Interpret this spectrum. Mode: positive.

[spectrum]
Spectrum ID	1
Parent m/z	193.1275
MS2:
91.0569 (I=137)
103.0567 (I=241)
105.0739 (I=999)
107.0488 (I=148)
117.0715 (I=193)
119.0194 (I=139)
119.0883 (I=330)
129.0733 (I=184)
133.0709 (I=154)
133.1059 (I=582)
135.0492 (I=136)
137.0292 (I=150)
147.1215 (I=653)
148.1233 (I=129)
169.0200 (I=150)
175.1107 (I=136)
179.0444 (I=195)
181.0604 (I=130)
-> Precursor loses CH2O2 to 147.1215, C2H4O2 to 133.1059. Formula: undetermined. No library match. Retention 427 s.

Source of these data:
Organisms in the study include: Homo sapiens, Rattus norvegicus
Instrument: maXis
Preparation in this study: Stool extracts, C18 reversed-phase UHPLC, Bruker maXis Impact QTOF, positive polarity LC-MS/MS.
Material: stool
Method: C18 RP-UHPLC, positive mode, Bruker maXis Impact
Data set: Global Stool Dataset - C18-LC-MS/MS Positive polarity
